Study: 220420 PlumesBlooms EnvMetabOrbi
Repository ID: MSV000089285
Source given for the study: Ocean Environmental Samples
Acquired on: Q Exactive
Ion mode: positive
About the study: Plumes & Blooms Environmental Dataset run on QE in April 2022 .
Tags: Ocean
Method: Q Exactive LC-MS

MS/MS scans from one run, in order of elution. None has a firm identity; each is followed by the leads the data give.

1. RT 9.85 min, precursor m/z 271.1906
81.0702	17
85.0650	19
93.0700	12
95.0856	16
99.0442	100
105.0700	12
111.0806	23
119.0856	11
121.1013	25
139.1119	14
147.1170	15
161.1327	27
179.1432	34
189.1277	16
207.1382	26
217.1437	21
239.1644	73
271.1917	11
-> Ion C15H27O4+, likely [M+H]+ of C15H26O4; structure open.
Peak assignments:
271.1917 C15H27O4+ precursor
239.1644 C14H23O3+
217.1437 C11H21O4+
207.1382 C13H19O2+
189.1277 C13H17O+
179.1432 C12H19O+
161.1327 C12H17+
147.1170 C11H15+
139.1119 C9H15O+
121.1013 C9H13+
119.0856 C9H11+
111.0806 C7H11O+
105.0700 C8H9+
99.0442 C5H7O2+
95.0856 C7H11+
93.0700 C7H9+
85.0650 C5H9O+
81.0702 C6H9+

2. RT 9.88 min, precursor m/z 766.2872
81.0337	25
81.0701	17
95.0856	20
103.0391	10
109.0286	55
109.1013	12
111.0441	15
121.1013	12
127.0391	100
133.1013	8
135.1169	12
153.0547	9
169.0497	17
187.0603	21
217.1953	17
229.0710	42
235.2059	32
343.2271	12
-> Small ions: 169.0497 C8H9O4+, 153.0547 C8H9O3+, 135.1169 C10H15+, 133.1013 C10H13+, 127.0391 C6H7O3+, 121.1013 C9H13+, 111.0441 C6H7O2+, 109.1013 C8H13+, 109.0286 C6H5O2+, 103.0391 C4H7O3+, 95.0856 C7H11+, 81.0701 C6H9+, 81.0337 C5H5O+. Formula: undetermined. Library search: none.

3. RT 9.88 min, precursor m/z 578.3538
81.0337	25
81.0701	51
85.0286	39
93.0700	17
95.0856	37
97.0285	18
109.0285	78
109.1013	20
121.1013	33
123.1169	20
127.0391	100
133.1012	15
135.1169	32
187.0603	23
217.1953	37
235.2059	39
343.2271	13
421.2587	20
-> Ion C28H52NO11+, likely [M+NH4]+ of C28H48O11; structure open.
Peak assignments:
235.2059 C16H27O+
217.1953 C16H25+
187.0603 C8H11O5+
135.1169 C10H15+
133.1012 C10H13+
127.0391 C6H7O3+
123.1169 C9H15+
121.1013 C9H13+
109.1013 C8H13+
109.0285 C6H5O2+
97.0285 C5H5O2+
95.0856 C7H11+
93.0700 C7H9+
85.0286 C4H5O2+
81.0701 C6H9+
81.0337 C5H5O+

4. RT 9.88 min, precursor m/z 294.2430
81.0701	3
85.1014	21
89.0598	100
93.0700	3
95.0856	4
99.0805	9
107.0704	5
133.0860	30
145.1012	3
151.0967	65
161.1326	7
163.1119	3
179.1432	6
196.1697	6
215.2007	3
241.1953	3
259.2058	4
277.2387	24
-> Tentative composition C18H32NO2+. A better scan would help confirm this.
Peak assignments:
196.1697 C12H22NO+
179.1432 C12H19O+
161.1326 C12H17+
99.0805 C6H11O+
85.1014 C6H13+

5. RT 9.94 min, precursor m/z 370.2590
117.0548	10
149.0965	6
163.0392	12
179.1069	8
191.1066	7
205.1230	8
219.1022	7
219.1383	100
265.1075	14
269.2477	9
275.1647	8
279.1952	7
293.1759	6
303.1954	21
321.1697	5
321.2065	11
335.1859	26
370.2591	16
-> Tentative composition C20H36NO5+. Much of the strong signal is not assigned to this ion.

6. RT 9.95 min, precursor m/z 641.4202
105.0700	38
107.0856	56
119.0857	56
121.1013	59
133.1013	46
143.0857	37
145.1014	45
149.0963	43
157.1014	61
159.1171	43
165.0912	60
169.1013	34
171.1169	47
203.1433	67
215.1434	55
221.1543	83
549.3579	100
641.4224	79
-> Ion formula C42H57O5+; adduct and structure open.
Chance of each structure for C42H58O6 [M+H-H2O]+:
Fucoxanthin, CC(=O)OC1CC(C)(C)C(=C=CC(C)=CC=CC(C)=CC=CC=C(C)C=CC=C(C)C(=O)CC23OC2(C)CC(O)CC3(C)C)C(C)(O)C1 23%
none of these 77%
Peak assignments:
641.4224 C42H57O5+ precursor
549.3579 C35H49O5+
221.1543 C14H21O2+
215.1434 C15H19O+
203.1433 C14H19O+
171.1169 C13H15+
169.1013 C13H13+
165.0912 C10H13O2+
159.1171 C12H15+
157.1014 C12H13+
149.0963 C10H13O+
145.1014 C11H13+
143.0857 C11H11+
133.1013 C10H13+
121.1013 C9H13+
119.0857 C9H11+
107.0856 C8H11+
105.0700 C8H9+

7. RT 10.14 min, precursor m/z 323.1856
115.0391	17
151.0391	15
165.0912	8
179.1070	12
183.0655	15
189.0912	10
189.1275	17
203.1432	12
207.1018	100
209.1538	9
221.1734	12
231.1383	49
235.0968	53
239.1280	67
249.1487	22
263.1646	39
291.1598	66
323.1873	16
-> Ion C18H27O5+, likely [M+H]+ of C18H26O5; structure open.
Peak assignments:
323.1873 C18H27O5+ precursor
291.1598 C17H23O4+
263.1646 C16H23O3+
249.1487 C15H21O3+
239.1280 C13H19O4+
235.0968 C13H15O4+
231.1383 C15H19O2+
209.1538 C13H21O2+
207.1018 C12H15O3+
203.1432 C14H19O+
189.1275 C13H17O+
189.0912 C12H13O2+
183.0655 C9H11O4+
179.1070 C11H15O2+
165.0912 C10H13O2+
151.0391 C8H7O3+
115.0391 C5H7O3+

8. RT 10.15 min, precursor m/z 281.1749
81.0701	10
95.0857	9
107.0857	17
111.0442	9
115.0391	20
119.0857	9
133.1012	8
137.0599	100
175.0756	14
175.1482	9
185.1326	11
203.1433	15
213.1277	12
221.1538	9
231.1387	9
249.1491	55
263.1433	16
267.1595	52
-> Ion C16H25O4+, likely [M+H]+ of C16H24O4; structure open.
Peak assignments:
267.1595 C15H23O4+
249.1491 C15H21O3+
231.1387 C15H19O2+
221.1538 C14H21O2+
213.1277 C15H17O+
203.1433 C14H19O+
185.1326 C14H17+
175.1482 C13H19+
137.0599 C8H9O2+
133.1012 C10H13+
119.0857 C9H11+
115.0391 C5H7O3+
111.0442 C6H7O2+
107.0857 C8H11+
95.0857 C7H11+
81.0701 C6H9+

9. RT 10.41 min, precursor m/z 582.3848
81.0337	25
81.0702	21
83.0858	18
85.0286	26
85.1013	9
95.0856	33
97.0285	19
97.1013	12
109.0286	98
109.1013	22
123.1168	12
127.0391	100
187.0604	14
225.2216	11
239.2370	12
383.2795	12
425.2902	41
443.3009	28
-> [M+NH4]+ of C28H52O11; a weak lead is CCCCCCCCCCCCCCCC(=O)OC1C(O)C(COC(C)=O)OC(OCC(O)C(O)CO)C1O or something close to it. Class: Saccharolipids.
Peak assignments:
239.2370 C16H31O+
225.2216 C15H29O+
187.0604 C8H11O5+
127.0391 C6H7O3+
123.1168 C9H15+
109.1013 C8H13+
109.0286 C6H5O2+
97.1013 C7H13+
97.0285 C5H5O2+
95.0856 C7H11+
85.1013 C6H13+
85.0286 C4H5O2+
83.0858 C6H11+
81.0702 C6H9+
81.0337 C5H5O+

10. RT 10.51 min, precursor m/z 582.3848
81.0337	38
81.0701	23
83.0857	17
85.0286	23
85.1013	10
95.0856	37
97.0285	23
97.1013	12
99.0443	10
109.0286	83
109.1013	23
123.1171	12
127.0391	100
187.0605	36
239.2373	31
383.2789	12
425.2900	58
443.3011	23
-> [M+NH4]+ of C28H52O11; a weak lead is CCCCCCCCCCCCCCCC(=O)OC1C(O)C(COC(C)=O)OC(OCC(O)C(O)CO)C1O or something close to it.
Peak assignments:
239.2373 C16H31O+
187.0605 C8H11O5+
127.0391 C6H7O3+
123.1171 C9H15+
109.1013 C8H13+
109.0286 C6H5O2+
99.0443 C5H7O2+
97.1013 C7H13+
97.0285 C5H5O2+
95.0856 C7H11+
85.1013 C6H13+
85.0286 C4H5O2+
83.0857 C6H11+
81.0701 C6H9+
81.0337 C5H5O+

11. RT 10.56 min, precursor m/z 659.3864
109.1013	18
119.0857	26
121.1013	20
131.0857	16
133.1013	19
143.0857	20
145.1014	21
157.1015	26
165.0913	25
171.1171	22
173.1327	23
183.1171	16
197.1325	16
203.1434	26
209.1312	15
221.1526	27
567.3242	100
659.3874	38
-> Small ions: 173.1327 C13H17+, 171.1171 C13H15+, 165.0913 C10H13O2+, 157.1015 C12H13+, 145.1014 C11H13+, 143.0857 C11H11+, 133.1013 C10H13+, 131.0857 C10H11+, 121.1013 C9H13+, 119.0857 C9H11+, 109.1013 C8H13+. Tentative formulas, best first: C31H55N4O11+ (score 0.21, explains 96%). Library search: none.

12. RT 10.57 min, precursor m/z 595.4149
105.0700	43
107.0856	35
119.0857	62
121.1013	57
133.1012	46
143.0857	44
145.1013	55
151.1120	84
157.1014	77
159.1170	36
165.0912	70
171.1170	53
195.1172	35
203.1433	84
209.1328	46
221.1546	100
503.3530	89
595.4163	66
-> Tentative formulas, best first: C41H55O3+ (score 0.84, explains 96%). Top candidate: [M+H]+ of C41H54O3. Under C41H55O3+: fragment formulas: 503.3530 C34H47O3+, 221.1546 C14H21O2+, 209.1328 C16H17+, 203.1433 C14H19O+, 195.1172 C15H15+, 171.1170 C13H15+, 165.0912 C10H13O2+, 159.1170 C12H15+, 157.1014 C12H13+, 151.1120 C10H15O+, 145.1013 C11H13+, 143.0857 C11H11+, 133.1012 C10H13+, 121.1013 C9H13+, 119.0857 C9H11+, 107.0856 C8H11+, 105.0700 C8H9+. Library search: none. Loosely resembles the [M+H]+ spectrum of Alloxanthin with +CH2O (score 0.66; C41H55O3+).

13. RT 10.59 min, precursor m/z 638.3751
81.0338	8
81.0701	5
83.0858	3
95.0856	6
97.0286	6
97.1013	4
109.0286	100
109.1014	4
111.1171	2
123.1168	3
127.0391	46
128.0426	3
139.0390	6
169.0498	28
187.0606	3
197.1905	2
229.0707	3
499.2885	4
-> Likely CCCCCCCCCCCCCC(=O)OC1C(OC(C)=O)C(COC(C)=O)OC(OCC(O)C(O)CO)C1OC(C)=O or a close isomer (C30H52O13, [M+NH4]+).
Chance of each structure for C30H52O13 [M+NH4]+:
CCCCCCCCCCCCCC(=O)OC1C(OC(C)=O)C(COC(C)=O)OC(OCC(O)C(O)CO)C1OC(C)=O 71%
CCCCCCCCCCCC(=O)OC1C(OC(C)=O)C(COC(C)=O)OC(OCC(O)C(O)CO)C1OC(=O)CCC 3%
none of these 26%
Peak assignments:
169.0498 C8H9O4+
139.0390 C7H7O3+
127.0391 C6H7O3+
109.1014 C8H13+
109.0286 C6H5O2+
97.0286 C5H5O2+
95.0856 C7H11+
81.0701 C6H9+
81.0338 C5H5O+

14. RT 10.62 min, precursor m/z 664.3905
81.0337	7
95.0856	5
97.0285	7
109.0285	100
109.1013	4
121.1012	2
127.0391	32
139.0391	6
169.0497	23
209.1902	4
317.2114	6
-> Ion C32H58NO13+, likely [M+NH4]+ of C32H54O13; structure open.
Peak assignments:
317.2114 C20H29O3+
209.1902 C14H25O+
169.0497 C8H9O4+
139.0391 C7H7O3+
127.0391 C6H7O3+
109.1013 C8H13+
109.0285 C6H5O2+
97.0285 C5H5O2+
95.0856 C7H11+
81.0337 C5H5O+

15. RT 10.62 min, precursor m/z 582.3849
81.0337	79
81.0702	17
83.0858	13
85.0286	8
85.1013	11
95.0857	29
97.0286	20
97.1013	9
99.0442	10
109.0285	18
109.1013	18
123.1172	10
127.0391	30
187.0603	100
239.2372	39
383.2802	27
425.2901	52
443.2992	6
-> [M+NH4]+ of C28H52O11; a weak lead is CCCCCCCCCCCCCCCC(=O)OC1C(O)C(COC(C)=O)OC(OCC(O)C(O)CO)C1O or something close to it. Class: Saccharolipids.
Peak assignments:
239.2372 C16H31O+
187.0603 C8H11O5+
127.0391 C6H7O3+
123.1172 C9H15+
109.1013 C8H13+
109.0285 C6H5O2+
99.0442 C5H7O2+
97.1013 C7H13+
97.0286 C5H5O2+
95.0857 C7H11+
85.1013 C6H13+
85.0286 C4H5O2+
83.0858 C6H11+
81.0702 C6H9+
81.0337 C5H5O+

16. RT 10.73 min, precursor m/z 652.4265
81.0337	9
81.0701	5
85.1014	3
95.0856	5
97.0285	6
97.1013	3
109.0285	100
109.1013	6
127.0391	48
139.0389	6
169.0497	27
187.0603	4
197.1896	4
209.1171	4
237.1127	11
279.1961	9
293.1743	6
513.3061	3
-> Small ions: 169.0497 C8H9O4+, 139.0389 C7H7O3+, 127.0391 C6H7O3+, 109.1013 C8H13+, 109.0285 C6H5O2+, 97.0285 C5H5O2+, 81.0337 C5H5O+. Formula: undetermined. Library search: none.

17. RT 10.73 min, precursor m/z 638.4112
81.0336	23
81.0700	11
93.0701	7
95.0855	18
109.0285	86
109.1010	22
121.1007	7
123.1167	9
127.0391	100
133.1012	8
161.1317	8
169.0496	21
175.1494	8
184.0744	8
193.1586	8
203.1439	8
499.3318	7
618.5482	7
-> Tentative composition C31H60NO12+.
Chance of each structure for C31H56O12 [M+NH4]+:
CCCCCCCCC=CCCCCCCC(C)C(=O)OC1C(O)C(CO)OC1(CO)OC1OC(CO)C(O)C(O)C1O 27%
CCCCCCCCC=CCCCCCCC(C)C(=O)OCC1(OC2OC(CO)C(O)C(O)C2O)OC(CO)C(O)C1O 6%
CCCCCC(C=CCCCCCCCC(=O)OC1C(CO)OC(OC2C(C)OC(CO)C(O)C2O)C(O)C1O)C(C)O 4%
none of these 63%
Peak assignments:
203.1439 C14H19O+
193.1586 C13H21O+
169.0496 C8H9O4+
161.1317 C12H17+
133.1012 C10H13+
127.0391 C6H7O3+
123.1167 C9H15+
121.1007 C9H13+
109.1010 C8H13+
109.0285 C6H5O2+
95.0855 C7H11+
93.0701 C7H9+
81.0700 C6H9+
81.0336 C5H5O+

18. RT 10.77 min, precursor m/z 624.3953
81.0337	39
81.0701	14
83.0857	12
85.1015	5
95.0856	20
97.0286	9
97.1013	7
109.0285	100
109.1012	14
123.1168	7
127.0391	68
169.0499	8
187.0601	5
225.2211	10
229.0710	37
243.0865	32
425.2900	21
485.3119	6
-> [M+NH4]+ of C30H54O12; a weak lead is CCCCCCCCCCCCCCCC(=O)OC1C(O)C(COC(C)=O)OC(OCC(O)C(O)CO)C1OC(C)=O or something close to it. Class: Saccharolipids.
Chance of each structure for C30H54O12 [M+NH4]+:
CCCCCCCCCCCCCCCC(=O)OC1C(O)C(COC(C)=O)OC(OCC(O)C(O)CO)C1OC(C)=O 9%
CCCCCCCCCCCCCCCC(=O)OC1C(OC(C)=O)C(CO)OC(OCC(O)C(O)CO)C1OC(C)=O (in silico) 3%
none of these 88%
Peak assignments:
243.0865 C11H15O6+
229.0710 C10H13O6+
225.2211 C15H29O+
187.0601 C8H11O5+
169.0499 C8H9O4+
127.0391 C6H7O3+
123.1168 C9H15+
109.1012 C8H13+
109.0285 C6H5O2+
97.1013 C7H13+
97.0286 C5H5O2+
95.0856 C7H11+
85.1015 C6H13+
83.0857 C6H11+
81.0701 C6H9+
81.0337 C5H5O+

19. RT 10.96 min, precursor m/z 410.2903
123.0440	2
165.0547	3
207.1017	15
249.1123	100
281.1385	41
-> Tentative formulas, best first: C23H40NO5+ (score 0.19, explains 58%). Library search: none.

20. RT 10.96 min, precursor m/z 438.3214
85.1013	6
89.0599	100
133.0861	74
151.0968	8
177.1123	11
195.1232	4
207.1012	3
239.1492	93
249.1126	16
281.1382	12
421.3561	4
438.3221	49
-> Small ions: 151.0968 C6H15O4+, 133.0861 C6H13O3+, 89.0599 C4H9O2+, 85.1013 C6H13+. Commonly read as 133.0861 (polyethylene glycol unit), 89.0599 (polyethylene glycol unit), though other structures fit. Formula: undetermined. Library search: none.

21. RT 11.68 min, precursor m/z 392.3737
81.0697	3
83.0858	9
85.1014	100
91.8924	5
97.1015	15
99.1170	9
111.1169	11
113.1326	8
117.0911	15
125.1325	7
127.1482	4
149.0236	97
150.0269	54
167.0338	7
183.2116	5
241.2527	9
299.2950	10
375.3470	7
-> Ion C22H50NO4+, likely [M+NH4]+ of C22H46O4; structure open.

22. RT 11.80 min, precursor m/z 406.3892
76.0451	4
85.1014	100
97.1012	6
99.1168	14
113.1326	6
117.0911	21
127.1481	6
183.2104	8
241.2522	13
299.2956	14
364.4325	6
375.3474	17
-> Tentative composition C23H52NO4+.
Chance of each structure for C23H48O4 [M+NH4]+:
CCCCCCCCCCCCCOCC(C)OCC(C)OCC(C)OC (in silico) 15%
none of these 85%
Peak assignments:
375.3474 C22H47O4+
183.2104 C13H27+
127.1481 C9H19+
117.0911 C6H13O2+
113.1326 C8H17+
99.1168 C7H15+
97.1012 C7H13+
85.1014 C6H13+

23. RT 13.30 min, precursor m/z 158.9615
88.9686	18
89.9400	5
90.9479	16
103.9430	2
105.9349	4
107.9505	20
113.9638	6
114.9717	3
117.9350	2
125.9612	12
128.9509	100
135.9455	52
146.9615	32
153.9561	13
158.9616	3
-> Likely inorganic or metal-containing ion.

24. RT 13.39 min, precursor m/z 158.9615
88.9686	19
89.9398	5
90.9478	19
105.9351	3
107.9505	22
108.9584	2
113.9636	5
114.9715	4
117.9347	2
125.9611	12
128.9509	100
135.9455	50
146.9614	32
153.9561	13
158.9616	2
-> Likely inorganic or metal-containing ion.

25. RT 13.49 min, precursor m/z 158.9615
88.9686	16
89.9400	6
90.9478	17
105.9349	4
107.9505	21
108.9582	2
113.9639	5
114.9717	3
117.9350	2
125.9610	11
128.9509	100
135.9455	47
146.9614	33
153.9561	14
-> Likely inorganic or metal-containing ion.

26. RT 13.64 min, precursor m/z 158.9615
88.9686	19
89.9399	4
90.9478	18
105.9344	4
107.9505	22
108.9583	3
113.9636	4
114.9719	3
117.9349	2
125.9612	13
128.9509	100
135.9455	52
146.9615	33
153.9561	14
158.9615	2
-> Likely inorganic or metal-containing ion.
